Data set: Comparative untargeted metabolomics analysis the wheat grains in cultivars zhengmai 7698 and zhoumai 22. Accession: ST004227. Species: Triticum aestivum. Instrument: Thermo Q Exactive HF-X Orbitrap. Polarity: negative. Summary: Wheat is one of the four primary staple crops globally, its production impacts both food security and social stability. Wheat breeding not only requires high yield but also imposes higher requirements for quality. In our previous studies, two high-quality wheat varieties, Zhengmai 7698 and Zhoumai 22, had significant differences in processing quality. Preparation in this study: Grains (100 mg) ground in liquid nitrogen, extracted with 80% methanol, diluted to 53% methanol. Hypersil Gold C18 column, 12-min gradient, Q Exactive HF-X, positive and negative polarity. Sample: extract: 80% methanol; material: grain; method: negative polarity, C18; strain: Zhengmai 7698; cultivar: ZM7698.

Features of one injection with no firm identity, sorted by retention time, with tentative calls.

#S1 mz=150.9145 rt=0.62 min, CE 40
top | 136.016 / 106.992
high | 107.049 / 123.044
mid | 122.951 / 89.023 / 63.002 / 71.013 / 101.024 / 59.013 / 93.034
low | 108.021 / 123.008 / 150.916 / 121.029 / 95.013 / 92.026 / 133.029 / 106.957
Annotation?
Unknown. The spectrum may be mixed.

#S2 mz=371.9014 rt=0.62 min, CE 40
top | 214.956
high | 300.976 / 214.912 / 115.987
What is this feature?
Likely inorganic or metal-containing ion. (p = 0.65)

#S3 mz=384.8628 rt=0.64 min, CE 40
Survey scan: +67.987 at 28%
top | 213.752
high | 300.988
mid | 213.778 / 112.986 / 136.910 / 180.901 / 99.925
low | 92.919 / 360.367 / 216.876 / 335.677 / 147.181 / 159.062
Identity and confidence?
Likely inorganic or metal-containing ion. (p = 0.65)

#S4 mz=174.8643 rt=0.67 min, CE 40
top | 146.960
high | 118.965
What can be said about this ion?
Likely inorganic or metal-containing ion. (p = 0.80) The spectrum may be mixed.

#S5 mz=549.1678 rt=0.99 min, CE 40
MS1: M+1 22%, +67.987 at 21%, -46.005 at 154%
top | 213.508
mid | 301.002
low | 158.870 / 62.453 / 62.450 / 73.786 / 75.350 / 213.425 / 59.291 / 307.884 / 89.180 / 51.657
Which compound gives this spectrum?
Best ion formula, uncertain: C19H33O18-. Some main peaks are unassigned, so the spectrum may be mixed.

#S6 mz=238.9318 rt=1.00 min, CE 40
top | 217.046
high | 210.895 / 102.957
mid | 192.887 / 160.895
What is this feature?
Likely inorganic or metal-containing ion. (p = 0.65) The spectrum may be mixed.

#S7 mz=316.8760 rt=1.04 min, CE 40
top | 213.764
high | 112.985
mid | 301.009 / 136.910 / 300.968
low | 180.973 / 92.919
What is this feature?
Likely inorganic or metal-containing ion. (p = 0.65) The spectrum may be mixed.

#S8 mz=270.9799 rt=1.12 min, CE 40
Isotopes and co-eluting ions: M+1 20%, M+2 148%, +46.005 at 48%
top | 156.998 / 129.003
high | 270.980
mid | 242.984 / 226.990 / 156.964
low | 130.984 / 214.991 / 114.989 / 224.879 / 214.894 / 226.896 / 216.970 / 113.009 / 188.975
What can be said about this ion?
Mass differences fit CO to 242.984, CO2 to 226.990.

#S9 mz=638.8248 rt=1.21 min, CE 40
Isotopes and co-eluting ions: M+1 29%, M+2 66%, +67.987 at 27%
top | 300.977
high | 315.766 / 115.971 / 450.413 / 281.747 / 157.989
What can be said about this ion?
Likely inorganic or metal-containing ion. (p = 0.65)

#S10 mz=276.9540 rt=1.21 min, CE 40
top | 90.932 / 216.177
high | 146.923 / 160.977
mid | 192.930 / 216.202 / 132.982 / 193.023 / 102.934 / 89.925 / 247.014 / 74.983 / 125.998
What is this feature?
Likely inorganic or metal-containing ion. (p = 0.65)

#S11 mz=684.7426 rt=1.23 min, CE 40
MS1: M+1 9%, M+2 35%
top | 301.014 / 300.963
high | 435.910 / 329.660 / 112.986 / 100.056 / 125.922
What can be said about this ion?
Likely inorganic or metal-containing ion. (p = 0.65)

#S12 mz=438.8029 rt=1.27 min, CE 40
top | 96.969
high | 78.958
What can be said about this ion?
Likely inorganic or metal-containing ion. (p = 0.80) The spectrum may be mixed.

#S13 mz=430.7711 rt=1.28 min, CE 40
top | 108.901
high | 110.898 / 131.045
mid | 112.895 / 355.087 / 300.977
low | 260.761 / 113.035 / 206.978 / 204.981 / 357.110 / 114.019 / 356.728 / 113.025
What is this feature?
Likely inorganic or metal-containing ion. (p = 0.65)

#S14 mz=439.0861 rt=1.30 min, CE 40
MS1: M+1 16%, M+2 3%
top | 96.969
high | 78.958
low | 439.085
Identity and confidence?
Best ion formula, uncertain: C12H24O15P-. (p = 0.67).
Assigned peaks: 439.085 = precursor | 96.969 = H2O4P- | 78.958 = O3P-

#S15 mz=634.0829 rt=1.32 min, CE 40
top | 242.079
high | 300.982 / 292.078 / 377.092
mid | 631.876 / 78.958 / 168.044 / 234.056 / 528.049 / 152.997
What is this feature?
Unassigned. The spectrum may be mixed.

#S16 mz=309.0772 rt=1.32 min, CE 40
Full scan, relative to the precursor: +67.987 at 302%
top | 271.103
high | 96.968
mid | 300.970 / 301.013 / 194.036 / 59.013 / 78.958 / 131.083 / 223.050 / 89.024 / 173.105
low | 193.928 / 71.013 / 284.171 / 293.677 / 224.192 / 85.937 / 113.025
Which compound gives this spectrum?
No annotation.

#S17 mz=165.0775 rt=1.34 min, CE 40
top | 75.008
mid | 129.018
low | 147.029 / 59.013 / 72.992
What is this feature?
Candidate ion formulas, none certain: C6H13O5- (score 0.48, explains 64%). The spectrum may be mixed.

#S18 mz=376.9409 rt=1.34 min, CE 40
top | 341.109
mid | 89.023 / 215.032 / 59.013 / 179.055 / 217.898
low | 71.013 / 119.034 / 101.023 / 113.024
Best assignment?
No confident match or formula. The spectrum may be mixed.

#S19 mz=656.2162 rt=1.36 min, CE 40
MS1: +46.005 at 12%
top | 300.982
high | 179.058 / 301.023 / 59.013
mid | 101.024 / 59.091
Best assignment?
Unassigned.
